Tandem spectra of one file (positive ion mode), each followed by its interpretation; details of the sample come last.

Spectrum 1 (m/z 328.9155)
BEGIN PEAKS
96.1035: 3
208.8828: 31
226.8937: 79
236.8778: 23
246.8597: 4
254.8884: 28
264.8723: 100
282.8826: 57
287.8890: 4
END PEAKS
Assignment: Likely inorganic or metal-containing ion. Eluted at 10.2 min.

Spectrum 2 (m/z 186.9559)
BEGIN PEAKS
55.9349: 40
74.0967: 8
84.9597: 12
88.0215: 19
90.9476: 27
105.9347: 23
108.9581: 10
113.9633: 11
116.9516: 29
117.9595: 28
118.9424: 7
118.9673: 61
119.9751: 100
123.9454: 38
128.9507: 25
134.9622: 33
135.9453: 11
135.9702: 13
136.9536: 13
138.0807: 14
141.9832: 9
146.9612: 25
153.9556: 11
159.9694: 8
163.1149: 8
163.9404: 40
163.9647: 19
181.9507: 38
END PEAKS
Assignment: Likely inorganic or metal-containing ion. Eluted at 10.1 min.

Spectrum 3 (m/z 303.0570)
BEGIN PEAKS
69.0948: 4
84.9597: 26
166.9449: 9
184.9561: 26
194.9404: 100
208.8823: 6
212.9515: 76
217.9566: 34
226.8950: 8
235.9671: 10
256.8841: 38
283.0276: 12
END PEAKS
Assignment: Likely inorganic or metal-containing ion. Eluted at 10.2 min.

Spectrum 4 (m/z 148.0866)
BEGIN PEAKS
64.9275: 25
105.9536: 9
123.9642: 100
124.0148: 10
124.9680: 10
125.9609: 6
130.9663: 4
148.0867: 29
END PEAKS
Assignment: Tentative composition C8H10N3+. The call may need more than this one scan. Some main peaks are unassigned, so the spectrum may be mixed. Eluted at 10.2 min.

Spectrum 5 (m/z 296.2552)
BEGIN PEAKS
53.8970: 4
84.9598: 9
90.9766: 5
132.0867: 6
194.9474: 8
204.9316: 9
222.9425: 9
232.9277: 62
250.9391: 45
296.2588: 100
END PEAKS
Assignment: Likely inorganic or metal-containing ion. Eluted at 10.2 min.

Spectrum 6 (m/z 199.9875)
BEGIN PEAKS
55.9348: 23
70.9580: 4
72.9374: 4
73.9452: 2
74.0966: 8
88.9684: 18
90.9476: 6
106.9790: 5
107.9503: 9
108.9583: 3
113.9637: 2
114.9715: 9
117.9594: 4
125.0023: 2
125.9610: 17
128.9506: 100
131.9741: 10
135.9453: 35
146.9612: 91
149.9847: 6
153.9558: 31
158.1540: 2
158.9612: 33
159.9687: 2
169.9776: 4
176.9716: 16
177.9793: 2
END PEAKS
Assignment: Likely inorganic or metal-containing ion. Eluted at 10.2 min.

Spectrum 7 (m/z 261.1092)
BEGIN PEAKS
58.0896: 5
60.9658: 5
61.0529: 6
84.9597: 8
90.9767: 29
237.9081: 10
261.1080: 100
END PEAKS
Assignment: Tentative composition C13H18NaO4+. The call may need more than this one scan. Eluted at 10.3 min.

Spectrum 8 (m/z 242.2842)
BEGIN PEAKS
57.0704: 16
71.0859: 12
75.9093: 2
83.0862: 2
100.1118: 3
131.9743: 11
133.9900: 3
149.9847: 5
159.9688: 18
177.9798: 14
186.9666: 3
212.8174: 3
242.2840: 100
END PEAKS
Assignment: Ion formula C16H36N+; adduct and structure open. Eluted at 10.3 min.

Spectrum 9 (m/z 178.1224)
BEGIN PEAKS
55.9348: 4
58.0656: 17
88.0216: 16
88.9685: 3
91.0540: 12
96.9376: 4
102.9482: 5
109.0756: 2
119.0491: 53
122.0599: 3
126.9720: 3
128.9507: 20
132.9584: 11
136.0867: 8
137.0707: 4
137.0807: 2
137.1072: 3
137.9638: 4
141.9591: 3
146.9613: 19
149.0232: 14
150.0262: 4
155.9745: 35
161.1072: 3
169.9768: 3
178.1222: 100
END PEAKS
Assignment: Ion formula C11H16NO+; adduct and structure open. Eluted at 10.3 min.

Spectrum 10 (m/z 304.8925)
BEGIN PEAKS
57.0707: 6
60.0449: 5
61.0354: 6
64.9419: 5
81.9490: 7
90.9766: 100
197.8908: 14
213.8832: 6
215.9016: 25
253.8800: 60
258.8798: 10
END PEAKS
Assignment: Likely inorganic or metal-containing ion. Eluted at 10.3 min.

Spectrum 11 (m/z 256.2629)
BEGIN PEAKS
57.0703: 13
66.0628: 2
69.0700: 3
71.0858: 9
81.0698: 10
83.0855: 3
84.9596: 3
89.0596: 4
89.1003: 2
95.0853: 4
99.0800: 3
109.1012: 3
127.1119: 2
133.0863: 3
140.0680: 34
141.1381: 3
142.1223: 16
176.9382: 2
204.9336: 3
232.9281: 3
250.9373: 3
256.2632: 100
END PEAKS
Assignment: Tentative composition C16H34NO+. Eluted at 10.2 min.
Peaks: 57.0703 C4H9+; 69.0700 C5H9+; 71.0858 C5H11+; 81.0698 C6H9+; 83.0855 C6H11+; 95.0853 C7H11+; 99.0800 C6H11O+; 109.1012 C8H13+; 127.1119 C8H15O+; 142.1223 C8H16NO+; 256.2632 C16H34NO+ precursor

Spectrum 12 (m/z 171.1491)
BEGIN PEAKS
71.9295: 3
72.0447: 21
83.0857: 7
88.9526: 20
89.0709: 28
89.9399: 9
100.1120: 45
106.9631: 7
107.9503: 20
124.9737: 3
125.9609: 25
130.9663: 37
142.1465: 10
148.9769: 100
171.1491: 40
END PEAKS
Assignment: Tentative composition C9H19N2O+. Some main peaks are unassigned, so the spectrum may be mixed. Eluted at 10.2 min.

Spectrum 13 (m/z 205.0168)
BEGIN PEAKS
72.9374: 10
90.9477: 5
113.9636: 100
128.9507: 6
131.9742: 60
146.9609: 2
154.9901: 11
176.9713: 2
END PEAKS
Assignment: Likely inorganic or metal-containing ion. Eluted at 10.3 min.

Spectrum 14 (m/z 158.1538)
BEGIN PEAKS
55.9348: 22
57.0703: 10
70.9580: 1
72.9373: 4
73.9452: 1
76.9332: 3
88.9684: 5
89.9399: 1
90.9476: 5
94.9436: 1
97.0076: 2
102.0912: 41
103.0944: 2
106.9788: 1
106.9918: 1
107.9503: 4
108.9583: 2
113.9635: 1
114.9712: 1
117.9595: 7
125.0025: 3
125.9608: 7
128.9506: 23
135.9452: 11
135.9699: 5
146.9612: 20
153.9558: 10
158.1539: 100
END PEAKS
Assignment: Ion C9H20NO+, likely [M+H]+ of C9H19NO; structure open. Eluted at 10.3 min.

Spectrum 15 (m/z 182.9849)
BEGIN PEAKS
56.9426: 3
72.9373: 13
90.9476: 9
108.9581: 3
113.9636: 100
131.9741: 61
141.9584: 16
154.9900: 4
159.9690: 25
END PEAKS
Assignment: Likely inorganic or metal-containing ion. Eluted at 10.1 min.

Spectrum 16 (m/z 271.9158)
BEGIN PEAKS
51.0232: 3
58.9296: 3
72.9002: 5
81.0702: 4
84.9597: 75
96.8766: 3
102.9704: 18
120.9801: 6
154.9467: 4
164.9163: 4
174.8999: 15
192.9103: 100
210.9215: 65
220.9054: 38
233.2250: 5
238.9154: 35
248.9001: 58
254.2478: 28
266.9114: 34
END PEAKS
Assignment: Likely inorganic or metal-containing ion. Eluted at 10.2 min.

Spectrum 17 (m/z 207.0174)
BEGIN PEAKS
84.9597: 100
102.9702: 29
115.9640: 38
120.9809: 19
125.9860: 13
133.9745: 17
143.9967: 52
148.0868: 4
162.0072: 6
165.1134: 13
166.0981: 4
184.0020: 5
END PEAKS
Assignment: Likely inorganic or metal-containing ion. Eluted at 10.2 min.

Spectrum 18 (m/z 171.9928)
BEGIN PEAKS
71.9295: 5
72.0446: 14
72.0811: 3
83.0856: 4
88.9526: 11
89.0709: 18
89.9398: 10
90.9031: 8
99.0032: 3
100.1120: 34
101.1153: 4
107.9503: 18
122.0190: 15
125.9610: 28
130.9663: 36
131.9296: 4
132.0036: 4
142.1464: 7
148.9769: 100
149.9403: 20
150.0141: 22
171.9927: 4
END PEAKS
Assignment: Likely inorganic or metal-containing ion. Eluted at 10.2 min.

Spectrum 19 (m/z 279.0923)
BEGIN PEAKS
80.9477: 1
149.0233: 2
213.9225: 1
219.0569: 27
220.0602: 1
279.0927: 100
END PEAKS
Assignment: Tentative composition C18H16OP+. Eluted at 10.3 min.

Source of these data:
Mass spectrometer: Q Exactive
Study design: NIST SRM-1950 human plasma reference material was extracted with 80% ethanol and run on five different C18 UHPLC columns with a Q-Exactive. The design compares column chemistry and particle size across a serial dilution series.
Method: Kinetex 1.3 um C18
Run type: blank
Data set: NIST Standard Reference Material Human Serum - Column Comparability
